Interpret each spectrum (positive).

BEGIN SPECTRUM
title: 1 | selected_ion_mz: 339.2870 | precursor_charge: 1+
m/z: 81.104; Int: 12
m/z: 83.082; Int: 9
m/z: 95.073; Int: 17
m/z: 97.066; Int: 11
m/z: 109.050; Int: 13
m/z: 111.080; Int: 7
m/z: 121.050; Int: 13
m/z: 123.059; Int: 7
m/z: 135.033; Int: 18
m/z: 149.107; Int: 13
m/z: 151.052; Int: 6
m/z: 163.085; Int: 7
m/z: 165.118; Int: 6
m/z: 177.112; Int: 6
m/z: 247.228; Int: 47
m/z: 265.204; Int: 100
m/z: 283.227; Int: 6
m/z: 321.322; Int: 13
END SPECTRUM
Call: The ion is C21H39O3+. This scan alone may not settle the call. Some main peaks are unassigned, so the spectrum may be mixed. RT 58.6 min.

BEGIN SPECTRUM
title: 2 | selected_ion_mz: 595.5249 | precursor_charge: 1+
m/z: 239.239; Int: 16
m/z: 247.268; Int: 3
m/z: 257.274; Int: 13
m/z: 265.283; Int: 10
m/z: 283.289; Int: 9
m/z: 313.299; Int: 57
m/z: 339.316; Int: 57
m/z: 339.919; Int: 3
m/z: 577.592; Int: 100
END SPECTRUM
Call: The ion is C37H71O5+. This scan alone may not settle the call. Some main peaks are unassigned, so the spectrum may be mixed. RT 58.7 min.

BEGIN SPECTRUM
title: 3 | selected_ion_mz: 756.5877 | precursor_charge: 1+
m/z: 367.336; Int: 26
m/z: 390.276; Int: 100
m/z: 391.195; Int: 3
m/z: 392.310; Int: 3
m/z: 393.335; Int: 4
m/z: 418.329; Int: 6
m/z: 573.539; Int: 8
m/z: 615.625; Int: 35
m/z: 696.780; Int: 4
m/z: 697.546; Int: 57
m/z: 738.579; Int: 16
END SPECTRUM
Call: The ion is C43H83NO7P+. Likely class: Glycerophospholipids. This scan alone may not settle the call. Estimated probability 0.97. RT 58.8 min.
Peak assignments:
m/z 418.329 C26H44NO3+
m/z 573.539 C42H69+
m/z 738.579 C43H81NO6P+

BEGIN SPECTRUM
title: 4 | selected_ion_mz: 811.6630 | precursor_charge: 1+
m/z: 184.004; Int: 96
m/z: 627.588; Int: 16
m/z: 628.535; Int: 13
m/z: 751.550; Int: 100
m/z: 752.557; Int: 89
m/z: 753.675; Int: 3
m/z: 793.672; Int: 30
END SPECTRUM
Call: Best ion formula, uncertain: C47H92N2O6P+. This scan alone may not settle the call. Some main peaks are unassigned, so the spectrum may be mixed. RT 58.8 min.

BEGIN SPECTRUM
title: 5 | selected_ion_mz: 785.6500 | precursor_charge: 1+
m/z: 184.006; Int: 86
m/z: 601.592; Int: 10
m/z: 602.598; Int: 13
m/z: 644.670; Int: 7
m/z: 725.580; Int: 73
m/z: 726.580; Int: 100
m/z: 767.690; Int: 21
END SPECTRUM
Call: Best ion formula, uncertain: C45H90N2O6P+. Estimated probability 0.82. RT 58.8 min.
Peak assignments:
m/z 644.670 C44H86NO+
m/z 725.580 C43H82O6P+

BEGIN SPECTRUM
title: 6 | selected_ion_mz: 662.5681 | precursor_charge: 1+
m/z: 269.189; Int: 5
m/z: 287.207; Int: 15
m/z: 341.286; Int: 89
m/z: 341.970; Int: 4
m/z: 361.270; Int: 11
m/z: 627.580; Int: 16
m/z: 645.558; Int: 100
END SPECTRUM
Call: The ion is C41H76NO5+. This scan alone may not settle the call. Some main peaks are unassigned, so the spectrum may be mixed. RT 58.9 min.

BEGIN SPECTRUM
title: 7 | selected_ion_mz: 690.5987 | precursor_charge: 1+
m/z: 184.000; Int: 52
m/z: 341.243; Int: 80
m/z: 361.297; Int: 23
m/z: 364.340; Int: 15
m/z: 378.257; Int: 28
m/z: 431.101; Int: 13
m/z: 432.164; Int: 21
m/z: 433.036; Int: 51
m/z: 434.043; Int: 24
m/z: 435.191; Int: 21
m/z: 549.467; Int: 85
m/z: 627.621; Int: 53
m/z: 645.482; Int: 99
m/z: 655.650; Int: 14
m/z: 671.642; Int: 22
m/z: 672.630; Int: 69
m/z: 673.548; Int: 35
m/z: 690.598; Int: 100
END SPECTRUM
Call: Best ion formula, uncertain: C43H80NO5+. This scan alone may not settle the call. Some main peaks are unassigned, so the spectrum may be mixed. RT 59.0 min.

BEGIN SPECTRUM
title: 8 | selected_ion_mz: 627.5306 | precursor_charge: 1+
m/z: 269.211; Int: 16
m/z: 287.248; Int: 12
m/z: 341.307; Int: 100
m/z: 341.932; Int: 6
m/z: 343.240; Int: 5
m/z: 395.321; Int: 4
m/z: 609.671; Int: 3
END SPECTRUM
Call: The ion is C41H71O4+. This scan alone may not settle the call. RT 59.1 min.

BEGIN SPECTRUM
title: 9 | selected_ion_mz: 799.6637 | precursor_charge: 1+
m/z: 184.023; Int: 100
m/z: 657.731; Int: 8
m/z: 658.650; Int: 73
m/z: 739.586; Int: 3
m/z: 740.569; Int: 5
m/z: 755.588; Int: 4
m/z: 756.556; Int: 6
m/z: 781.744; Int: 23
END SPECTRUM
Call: Best ion formula, uncertain: C46H92N2O6P+. This scan alone may not settle the call. RT 59.2 min.

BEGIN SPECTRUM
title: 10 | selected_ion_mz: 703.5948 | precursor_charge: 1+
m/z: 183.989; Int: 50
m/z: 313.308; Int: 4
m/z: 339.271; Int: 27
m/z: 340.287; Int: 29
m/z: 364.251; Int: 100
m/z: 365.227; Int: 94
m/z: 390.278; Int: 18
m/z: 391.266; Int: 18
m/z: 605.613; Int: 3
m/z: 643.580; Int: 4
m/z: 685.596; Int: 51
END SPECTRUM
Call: Best ion formula, uncertain: C43H79N2O5+. This ion alone may not settle the call. RT 59.2 min.

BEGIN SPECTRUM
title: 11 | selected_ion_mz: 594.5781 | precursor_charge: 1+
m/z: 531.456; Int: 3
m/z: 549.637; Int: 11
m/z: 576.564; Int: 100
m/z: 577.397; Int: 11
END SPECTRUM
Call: Best ion formula, uncertain: C38H76NO3+. RT 59.3 min.

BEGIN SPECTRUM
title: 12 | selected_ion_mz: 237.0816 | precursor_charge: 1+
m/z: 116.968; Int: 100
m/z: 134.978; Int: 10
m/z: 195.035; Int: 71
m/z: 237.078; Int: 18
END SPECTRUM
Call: Probably not a sample metabolite as such: calcium adduct ion, CaC8H21O3S+. Estimated probability 0.93. RT 59.3 min.

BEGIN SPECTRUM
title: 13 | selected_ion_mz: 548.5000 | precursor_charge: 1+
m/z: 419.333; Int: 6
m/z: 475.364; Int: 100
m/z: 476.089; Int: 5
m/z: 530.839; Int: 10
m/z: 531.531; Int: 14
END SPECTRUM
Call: The ion is C35H66NO3+. This scan alone may not settle the call. Some main peaks are unassigned, so the spectrum may be mixed. RT 59.3 min.

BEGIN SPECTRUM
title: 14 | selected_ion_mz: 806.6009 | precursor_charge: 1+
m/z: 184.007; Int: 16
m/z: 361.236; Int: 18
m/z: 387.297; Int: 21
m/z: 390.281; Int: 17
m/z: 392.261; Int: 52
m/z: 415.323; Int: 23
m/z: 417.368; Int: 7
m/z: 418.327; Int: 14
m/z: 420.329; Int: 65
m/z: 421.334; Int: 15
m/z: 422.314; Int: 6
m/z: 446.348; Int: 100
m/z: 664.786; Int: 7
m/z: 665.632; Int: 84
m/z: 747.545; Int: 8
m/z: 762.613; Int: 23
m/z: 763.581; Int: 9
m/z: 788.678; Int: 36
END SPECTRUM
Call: Best ion formula, uncertain: C47H85NO7P+. RT 59.3 min.

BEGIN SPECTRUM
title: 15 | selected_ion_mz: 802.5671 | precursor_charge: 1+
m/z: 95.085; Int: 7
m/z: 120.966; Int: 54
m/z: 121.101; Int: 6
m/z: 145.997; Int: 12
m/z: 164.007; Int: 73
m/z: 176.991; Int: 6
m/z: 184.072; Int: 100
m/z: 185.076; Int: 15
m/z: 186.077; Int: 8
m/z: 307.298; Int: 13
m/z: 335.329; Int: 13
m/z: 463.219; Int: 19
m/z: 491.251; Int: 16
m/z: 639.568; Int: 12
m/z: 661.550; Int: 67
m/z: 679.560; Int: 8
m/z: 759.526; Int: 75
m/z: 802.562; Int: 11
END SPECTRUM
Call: Best ion formula, uncertain: C45H82NNaO7P+. Likely class: Glycerophospholipids. Estimated probability 0.88. RT 59.4 min.
Peak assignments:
m/z 95.085 C7H11+
m/z 121.101 C9H13+
m/z 145.997 C2H6NNaO3P+
m/z 164.007 C2H8NNaO4P+
m/z 176.991 C3H7NaO5P+
m/z 307.298 C21H39O+
m/z 335.329 C23H43O+
m/z 463.219 C23H37NaO6P+
m/z 491.251 C25H41NaO6P+
m/z 661.550 C43H74NaO3+
m/z 759.526 C43H77NaO7P+
m/z 802.562 C45H82NNaO7P+ (precursor)

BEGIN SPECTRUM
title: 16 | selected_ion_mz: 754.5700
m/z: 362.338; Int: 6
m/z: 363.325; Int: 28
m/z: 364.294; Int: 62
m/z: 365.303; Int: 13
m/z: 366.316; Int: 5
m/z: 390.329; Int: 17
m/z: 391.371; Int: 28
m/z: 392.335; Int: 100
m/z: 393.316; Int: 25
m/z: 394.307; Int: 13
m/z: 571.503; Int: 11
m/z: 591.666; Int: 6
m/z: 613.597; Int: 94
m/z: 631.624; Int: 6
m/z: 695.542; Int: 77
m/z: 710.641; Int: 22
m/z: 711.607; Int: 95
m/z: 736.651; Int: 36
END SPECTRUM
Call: Best ion formula, uncertain: C43H81NO7P+. RT 59.5 min.

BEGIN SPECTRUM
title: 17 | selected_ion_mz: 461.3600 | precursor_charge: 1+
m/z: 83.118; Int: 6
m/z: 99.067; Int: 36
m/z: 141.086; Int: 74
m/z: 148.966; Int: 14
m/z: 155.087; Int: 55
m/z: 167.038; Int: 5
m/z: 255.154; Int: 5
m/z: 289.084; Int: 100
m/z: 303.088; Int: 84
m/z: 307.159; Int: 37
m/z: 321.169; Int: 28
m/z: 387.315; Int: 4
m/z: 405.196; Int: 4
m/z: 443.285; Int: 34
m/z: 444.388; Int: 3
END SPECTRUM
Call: The ion is C29H49O4+. This scan alone may not settle the call. Some main peaks are unassigned, so the spectrum may be mixed. RT 59.5 min.

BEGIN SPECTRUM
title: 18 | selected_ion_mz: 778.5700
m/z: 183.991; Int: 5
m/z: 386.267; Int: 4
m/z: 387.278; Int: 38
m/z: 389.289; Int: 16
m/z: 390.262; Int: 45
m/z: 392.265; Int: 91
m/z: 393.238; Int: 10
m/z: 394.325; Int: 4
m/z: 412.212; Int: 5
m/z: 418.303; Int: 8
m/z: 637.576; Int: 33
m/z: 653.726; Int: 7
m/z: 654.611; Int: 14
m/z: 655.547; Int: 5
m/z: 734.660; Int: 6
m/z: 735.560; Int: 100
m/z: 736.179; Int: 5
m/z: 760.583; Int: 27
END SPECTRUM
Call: Best ion formula, uncertain: C45H81NO7P+. This scan alone may not settle the call. RT 59.6 min.

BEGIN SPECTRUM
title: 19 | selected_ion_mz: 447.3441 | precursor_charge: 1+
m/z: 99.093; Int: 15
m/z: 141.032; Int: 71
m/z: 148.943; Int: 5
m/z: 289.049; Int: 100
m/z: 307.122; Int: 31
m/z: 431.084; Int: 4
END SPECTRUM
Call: Best ion formula, uncertain: C28H47O4+. This scan alone may not settle the call. Some main peaks are unassigned, so the spectrum may be mixed. RT 59.6 min.

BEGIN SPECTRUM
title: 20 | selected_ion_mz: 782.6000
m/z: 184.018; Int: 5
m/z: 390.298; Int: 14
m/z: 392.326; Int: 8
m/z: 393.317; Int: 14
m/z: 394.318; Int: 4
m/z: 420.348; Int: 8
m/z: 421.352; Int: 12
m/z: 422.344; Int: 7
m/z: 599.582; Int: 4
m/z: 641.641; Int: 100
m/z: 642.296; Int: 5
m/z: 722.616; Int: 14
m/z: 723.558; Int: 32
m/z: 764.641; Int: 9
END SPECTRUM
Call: Best ion formula, uncertain: C45H85NO7P+. This scan alone may not settle the call. RT 59.6 min.

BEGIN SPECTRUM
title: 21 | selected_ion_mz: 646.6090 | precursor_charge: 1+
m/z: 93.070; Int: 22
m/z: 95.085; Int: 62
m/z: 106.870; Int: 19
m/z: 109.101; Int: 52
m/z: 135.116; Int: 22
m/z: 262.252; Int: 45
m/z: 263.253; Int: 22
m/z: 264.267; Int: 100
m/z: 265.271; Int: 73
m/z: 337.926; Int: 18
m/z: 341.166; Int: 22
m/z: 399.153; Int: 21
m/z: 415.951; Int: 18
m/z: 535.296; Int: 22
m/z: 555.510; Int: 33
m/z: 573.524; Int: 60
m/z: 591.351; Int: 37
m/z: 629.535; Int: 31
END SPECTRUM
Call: Best ion formula, uncertain: C42H80NO3+. RT 59.8 min.

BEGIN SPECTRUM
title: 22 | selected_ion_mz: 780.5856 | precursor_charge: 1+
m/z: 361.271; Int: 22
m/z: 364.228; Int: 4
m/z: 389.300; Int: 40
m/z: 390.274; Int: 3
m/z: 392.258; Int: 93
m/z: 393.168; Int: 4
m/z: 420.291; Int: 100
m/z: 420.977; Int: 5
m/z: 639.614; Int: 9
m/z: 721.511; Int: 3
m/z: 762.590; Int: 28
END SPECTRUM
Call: Best ion formula, uncertain: C45H83NO7P+. This scan alone may not settle the call. Estimated probability 0.73. RT 59.8 min.
Peak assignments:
m/z 361.271 C23H37O3+
m/z 392.258 C26H34NO2+

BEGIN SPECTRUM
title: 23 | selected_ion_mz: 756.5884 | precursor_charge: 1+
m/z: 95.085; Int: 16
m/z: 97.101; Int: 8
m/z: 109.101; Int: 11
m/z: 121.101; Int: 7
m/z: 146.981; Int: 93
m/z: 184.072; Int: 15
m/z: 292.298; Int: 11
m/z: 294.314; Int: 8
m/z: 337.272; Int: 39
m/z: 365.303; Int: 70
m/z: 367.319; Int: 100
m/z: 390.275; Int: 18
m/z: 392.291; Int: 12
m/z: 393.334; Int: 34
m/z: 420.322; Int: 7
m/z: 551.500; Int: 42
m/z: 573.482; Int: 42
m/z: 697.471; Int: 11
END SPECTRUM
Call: Best ion formula, uncertain: C43H83NO7P+. Estimated probability 0.69. RT 59.9 min.
Peak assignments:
m/z 95.085 C7H11+
m/z 97.101 C7H13+
m/z 109.101 C8H13+
m/z 121.101 C9H13+
m/z 184.072 C5H15NO4P+
m/z 292.298 C20H38N+
m/z 294.314 C20H40N+
m/z 337.272 C21H37O3+
m/z 365.303 C23H41O3+
m/z 367.319 C23H43O3+
m/z 390.275 C20H41NO4P+
m/z 392.291 C20H43NO4P+
m/z 393.334 C25H45O3+
m/z 420.322 C22H47NO4P+
m/z 551.500 C35H67O4+

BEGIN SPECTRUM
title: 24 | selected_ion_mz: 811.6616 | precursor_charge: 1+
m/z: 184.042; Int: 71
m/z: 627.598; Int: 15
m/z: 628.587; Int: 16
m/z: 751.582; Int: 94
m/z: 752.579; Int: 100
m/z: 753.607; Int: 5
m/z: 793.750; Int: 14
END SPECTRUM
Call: Best ion formula, uncertain: C47H92N2O6P+. This scan alone may not settle the call. Estimated probability 0.69. RT 59.9 min.
Peak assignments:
m/z 751.582 C44H82NO6P+•

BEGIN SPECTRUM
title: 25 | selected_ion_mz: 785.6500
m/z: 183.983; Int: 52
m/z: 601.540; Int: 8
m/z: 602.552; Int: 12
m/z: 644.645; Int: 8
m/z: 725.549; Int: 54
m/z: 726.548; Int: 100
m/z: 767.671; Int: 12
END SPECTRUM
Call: Best ion formula, uncertain: C45H90N2O6P+. Some main peaks are unassigned, so the spectrum may be mixed. RT 59.9 min.

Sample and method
Sample origin: Mus musculus
Instrument: LTQ Orbitrap Velos
Preparation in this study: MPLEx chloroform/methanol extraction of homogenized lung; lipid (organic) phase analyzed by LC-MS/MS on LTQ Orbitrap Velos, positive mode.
Study design: Mouse lungs were collected after infection with wild-type H7N9 influenza virus, mutant H7N9 viruses or mock inoculum. Lipidomics was measured at 1, 2, 4 and 7 days post infection to follow the host lipid response over time.
Sample: time: 2 days; method: lipidomics LC-MS/MS positive mode, LTQ Orbitrap Velos; material: lung
Study: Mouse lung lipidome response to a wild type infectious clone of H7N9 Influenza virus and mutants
